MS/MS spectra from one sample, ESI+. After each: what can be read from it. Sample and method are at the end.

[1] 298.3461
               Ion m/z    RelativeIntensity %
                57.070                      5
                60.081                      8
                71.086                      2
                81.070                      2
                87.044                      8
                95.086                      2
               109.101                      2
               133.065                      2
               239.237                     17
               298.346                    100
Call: Tentative composition C20H44N+. This scan alone may not settle the call. Observed at 245 s.

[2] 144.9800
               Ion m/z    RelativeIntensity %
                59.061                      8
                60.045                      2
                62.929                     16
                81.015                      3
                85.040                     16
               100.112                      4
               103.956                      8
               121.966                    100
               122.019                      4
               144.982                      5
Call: Formula: undetermined. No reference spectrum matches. Observed at 255 s.

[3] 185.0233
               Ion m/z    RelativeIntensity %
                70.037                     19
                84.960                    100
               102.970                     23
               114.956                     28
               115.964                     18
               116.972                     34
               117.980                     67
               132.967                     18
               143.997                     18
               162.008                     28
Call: Likely inorganic or metal-containing ion. (p = 0.80). Observed at 243 s.

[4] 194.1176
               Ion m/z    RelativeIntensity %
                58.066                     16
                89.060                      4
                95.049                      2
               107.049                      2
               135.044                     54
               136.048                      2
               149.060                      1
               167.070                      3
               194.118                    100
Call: C11H16NO2+; most likely C11H16NO2 as [M]+. No structure assigned. (p = 0.87). Observed at 242 s.
Annotated peaks: 58.066 C3H8N+ | 95.049 C6H7O+ (loss of C5H9NO) | 107.049 C7H7O+ (loss of C4H9NO) | 135.044 C8H7O2+ (loss of C3H9N) | 194.118 precursor
Ranked candidates for C11H16NO2 [M]+: (4-carboxyphenyl)methyl-trimethylazanium, C[N+](C)(C)Cc1ccc(C(=O)O)cc1, p=57% | (3-carboxyphenyl)methyl-trimethylazanium, C[N+](C)(C)Cc1cccc(C(=O)O)c1, p=6% | not listed, p=37%

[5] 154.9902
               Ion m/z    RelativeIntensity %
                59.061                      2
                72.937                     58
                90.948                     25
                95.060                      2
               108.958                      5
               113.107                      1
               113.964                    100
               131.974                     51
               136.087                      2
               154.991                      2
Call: Likely inorganic or metal-containing ion. (p = 0.80). Observed at 240 s.

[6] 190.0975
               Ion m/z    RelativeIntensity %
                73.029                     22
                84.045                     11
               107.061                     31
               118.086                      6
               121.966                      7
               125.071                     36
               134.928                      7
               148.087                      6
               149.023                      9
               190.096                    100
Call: Neutral losses: C2H2O to 148.087. Fragments with one fitting formula: 107.061 C6H7N2+, 84.045 C4H6NO+. Commonly read as 84.045 (glutamate or glutamine fragment), though other structures fit. Formula: undetermined. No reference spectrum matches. Observed at 252 s.

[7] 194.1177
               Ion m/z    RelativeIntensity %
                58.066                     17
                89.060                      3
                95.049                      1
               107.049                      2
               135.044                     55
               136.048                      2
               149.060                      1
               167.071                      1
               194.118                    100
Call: C11H16NO2+; most likely C11H16NO2 as [M]+. No structure assigned. (p = 0.88). Observed at 252 s.
Annotated peaks: 58.066 C3H8N+ | 107.049 C7H7O+ (loss of C4H9NO) | 135.044 C8H7O2+ (loss of C3H9N) | 194.118 precursor
Ranked candidates for C11H16NO2 [M]+: (4-carboxyphenyl)methyl-trimethylazanium, C[N+](C)(C)Cc1ccc(C(=O)O)cc1, p=57% | (3-carboxyphenyl)methyl-trimethylazanium, C[N+](C)(C)Cc1cccc(C(=O)O)c1, p=6% | not listed, p=37%

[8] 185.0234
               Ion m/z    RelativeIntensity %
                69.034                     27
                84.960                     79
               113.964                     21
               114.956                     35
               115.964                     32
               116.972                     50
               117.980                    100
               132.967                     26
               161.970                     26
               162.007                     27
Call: Likely inorganic or metal-containing ion. (p = 0.80). Observed at 253 s.

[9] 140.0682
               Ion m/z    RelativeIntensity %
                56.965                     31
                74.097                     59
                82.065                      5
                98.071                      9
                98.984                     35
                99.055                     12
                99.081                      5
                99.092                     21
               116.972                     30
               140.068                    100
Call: Fragments with one fitting formula: 99.055 C4H7N2O+. Formula: undetermined. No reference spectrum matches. Observed at 254 s.

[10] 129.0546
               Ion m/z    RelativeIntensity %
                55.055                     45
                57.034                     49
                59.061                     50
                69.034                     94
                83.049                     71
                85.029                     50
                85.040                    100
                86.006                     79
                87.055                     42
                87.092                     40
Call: Neutral losses: CH2O2 to 83.049, C2H4O2 to 69.034, C2H2O3 to 55.055. Fragments with one fitting formula: 87.055 C3H7N2O+, 85.040 C3H5N2O+, 85.029 C4H5O2+, 69.034 C4H5O+, 59.061 C2H7N2+, 57.034 C3H5O+, 55.055 C4H7+. Formula: undetermined. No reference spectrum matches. Observed at 248 s.

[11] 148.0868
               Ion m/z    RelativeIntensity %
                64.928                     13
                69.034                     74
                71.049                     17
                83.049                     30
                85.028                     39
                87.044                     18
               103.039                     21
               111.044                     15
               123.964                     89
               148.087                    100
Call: Tentative composition C8H10N3+. The call may need more than this one scan. Much of the strong signal is not assigned to this ion. Observed at 246 s.

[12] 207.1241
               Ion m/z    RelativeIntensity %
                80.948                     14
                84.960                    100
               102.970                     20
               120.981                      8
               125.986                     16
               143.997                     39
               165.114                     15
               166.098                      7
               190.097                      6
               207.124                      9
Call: Tentative composition C10H15N4O+. This ion alone may not settle the call. Much of the strong signal is not assigned to this ion. Observed at 247 s.

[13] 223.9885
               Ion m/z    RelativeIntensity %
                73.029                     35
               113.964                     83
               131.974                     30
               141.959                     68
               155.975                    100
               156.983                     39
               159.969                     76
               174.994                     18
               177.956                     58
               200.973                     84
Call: Likely inorganic or metal-containing ion. (p = 0.80). Observed at 251 s.

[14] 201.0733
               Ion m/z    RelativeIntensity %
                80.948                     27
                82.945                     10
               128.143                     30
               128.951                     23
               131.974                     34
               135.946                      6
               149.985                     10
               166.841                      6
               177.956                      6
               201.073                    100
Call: Likely inorganic or metal-containing ion. (p = 0.80). Observed at 254 s.

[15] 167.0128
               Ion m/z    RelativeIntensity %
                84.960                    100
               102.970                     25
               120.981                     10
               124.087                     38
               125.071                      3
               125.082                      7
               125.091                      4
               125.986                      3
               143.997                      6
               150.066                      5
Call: Likely calcium adduct ion: CaC5H7N2O2+. (p = 0.89). Observed at 261 s.

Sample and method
Source given for the study: environmental samples
MS platform: Q Exactive
Preparation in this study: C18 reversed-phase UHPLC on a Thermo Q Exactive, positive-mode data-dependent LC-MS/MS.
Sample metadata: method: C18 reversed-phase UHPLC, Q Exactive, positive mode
Study: EMP 500 Metabolomics
Keywords: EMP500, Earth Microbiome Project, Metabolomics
